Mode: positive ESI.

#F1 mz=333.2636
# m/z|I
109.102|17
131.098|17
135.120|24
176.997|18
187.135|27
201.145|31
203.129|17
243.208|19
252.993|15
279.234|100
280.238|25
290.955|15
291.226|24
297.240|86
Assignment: C18H37O5+; most likely C18H36O5 as [M+H]+. No structure assigned. Much of the strong signal is not assigned to this ion. RT 3.2 min.

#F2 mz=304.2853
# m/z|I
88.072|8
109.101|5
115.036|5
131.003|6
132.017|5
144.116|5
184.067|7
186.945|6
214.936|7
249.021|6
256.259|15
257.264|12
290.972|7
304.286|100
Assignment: Tentative composition C17H38NO3+. This scan alone may not settle the call. RT 3.3 min.

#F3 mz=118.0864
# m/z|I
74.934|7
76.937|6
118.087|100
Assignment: Tentative composition C5H12NO2+. This scan alone may not settle the call. RT 3.6 min.

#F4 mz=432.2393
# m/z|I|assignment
107.086|14|C8H11+
119.086|100|C9H11+
135.080|50|C9H11O+
136.082|16|
146.107|9|
231.008|7|
281.144|17|
308.960|6|
313.217|7|C21H29O2+
355.098|7|
415.214|64|
415.312|7|
416.213|30|
429.041|6|
Assignment: Tentative composition C24H34NO6+. RT 3.6 min.

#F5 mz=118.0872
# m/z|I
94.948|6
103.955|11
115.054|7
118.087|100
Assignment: Composition C5H12NO2+; not identified further. This scan alone may not settle the call. RT 3.6 min.

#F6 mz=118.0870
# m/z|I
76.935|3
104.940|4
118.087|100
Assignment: Tentative composition C5H12NO2+. RT 4.1 min.

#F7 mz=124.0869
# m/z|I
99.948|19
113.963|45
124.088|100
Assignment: Tentative composition C6H10N3+. This scan alone may not settle the call. RT 4.2 min.

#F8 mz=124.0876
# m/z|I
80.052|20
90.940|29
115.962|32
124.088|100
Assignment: Tentative composition C6H10N3+. This scan alone may not settle the call. RT 4.3 min.

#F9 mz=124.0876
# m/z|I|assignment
80.050|68|C5H6N+
113.961|32|
116.974|32|
124.089|100|
Assignment: C6H10N3+; most likely C6H9N3 as [M+H]+. No structure assigned. This scan alone may not settle the call. RT 4.5 min.
Structure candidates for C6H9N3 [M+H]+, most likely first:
2,5-dimethylpyrimidin-4-amine, Cc1ncc(C)c(N)n1 0.36
none of these 0.64

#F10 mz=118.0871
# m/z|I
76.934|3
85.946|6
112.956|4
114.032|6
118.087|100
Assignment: Tentative composition C5H12NO2+. This scan alone may not settle the call. RT 4.7 min.

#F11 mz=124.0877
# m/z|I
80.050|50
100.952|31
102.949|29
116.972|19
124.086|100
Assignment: Tentative composition C6H10N3+. This scan alone may not settle the call. RT 4.7 min.

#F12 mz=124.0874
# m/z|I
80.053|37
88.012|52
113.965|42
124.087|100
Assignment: Tentative composition C6H10N3+. This scan alone may not settle the call. RT 4.8 min.

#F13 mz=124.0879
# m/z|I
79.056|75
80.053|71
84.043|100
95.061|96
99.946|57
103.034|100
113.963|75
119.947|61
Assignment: Tentative composition C6H10N3+. This scan alone may not settle the call. RT 4.8 min.

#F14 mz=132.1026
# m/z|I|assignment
86.034|9|
86.096|95|C5H12N+
90.059|13|
111.019|19|
113.972|15|
115.962|9|
120.022|8|
132.103|100|C6H14NO2+ precursor
Assignment: Tentative composition C6H14NO2+. RT 4.9 min.
Structure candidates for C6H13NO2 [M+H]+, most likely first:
Isoleucine, CCC(C)C(N)C(=O)O 0.13
Leucine, CC(C)CC(N)C(=O)O 0.04
none of these 0.83

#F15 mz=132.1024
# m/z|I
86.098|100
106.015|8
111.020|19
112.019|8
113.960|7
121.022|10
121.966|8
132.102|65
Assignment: Composition C6H14NO2+; not identified further. This scan alone may not settle the call. RT 4.9 min.

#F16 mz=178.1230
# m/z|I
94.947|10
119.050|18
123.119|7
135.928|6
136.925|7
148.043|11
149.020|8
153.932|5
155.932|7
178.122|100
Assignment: Tentative composition C11H16NO+. RT 5.0 min.

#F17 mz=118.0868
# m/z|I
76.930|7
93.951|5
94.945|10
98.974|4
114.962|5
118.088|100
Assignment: Tentative composition C5H12NO2+. RT 5.2 min.

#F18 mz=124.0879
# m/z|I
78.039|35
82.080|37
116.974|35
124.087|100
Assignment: Tentative composition C6H10N3+. This scan alone may not settle the call. RT 5.3 min.

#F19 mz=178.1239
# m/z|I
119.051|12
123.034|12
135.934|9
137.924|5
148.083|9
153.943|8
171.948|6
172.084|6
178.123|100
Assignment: Tentative composition C11H16NO+. This scan alone may not settle the call. RT 5.5 min.

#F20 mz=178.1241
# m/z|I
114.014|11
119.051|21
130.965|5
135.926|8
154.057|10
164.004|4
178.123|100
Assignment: Composition C11H16NO+; not identified further. This scan alone may not settle the call. RT 6.0 min.

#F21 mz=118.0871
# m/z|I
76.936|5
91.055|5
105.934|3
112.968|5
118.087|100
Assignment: Tentative composition C5H12NO2+. This scan alone may not settle the call. RT 6.3 min.

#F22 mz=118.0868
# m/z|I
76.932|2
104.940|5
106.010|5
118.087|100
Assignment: Tentative composition C5H12NO2+. RT 6.3 min.

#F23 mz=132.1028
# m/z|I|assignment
86.097|63|C5H12N+
97.013|15|
113.932|9|
115.963|9|
117.962|9|
121.966|7|
132.103|100|C6H14NO2+ precursor
Assignment: [M+H]+ of C6H13NO2; a weak lead is Leucine, CC(C)CC(N)C(=O)O or something close to it. Class: Carboxylic acids and derivatives. RT 7.1 min.
Structure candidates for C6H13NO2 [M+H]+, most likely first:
Leucine, CC(C)CC(N)C(=O)O 0.51
Isoleucine, CCC(C)C(N)C(=O)O 0.07
none of these 0.42

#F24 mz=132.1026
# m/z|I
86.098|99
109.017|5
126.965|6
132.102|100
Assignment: Tentative composition C6H14NO2+. This scan alone may not settle the call. RT 7.1 min.

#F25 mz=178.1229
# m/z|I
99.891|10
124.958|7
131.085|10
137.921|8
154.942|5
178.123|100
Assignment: Tentative composition C11H16NO+. RT 7.1 min.

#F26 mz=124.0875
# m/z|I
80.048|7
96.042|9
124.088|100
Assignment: C6H10N3+; most likely C6H9N3 as [M+H]+. No structure assigned. RT 7.3 min.

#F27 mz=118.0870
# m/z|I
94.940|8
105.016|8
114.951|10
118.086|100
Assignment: Tentative composition C5H12NO2+. RT 7.4 min.

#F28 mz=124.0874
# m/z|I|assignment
80.049|9|C5H6N+
96.045|3|
99.951|4|
124.087|100|C6H10N3+ precursor
Assignment: C6H10N3+; most likely C6H9N3 as [M+H]+. No structure assigned. RT 7.5 min.

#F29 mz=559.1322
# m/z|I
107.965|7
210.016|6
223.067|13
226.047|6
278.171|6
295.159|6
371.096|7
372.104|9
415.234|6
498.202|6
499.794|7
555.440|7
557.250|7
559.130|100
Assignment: Unassigned. RT 8.0 min.

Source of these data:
Instrument: maXis
Run type: blank
Title: CalTech murine model autism study
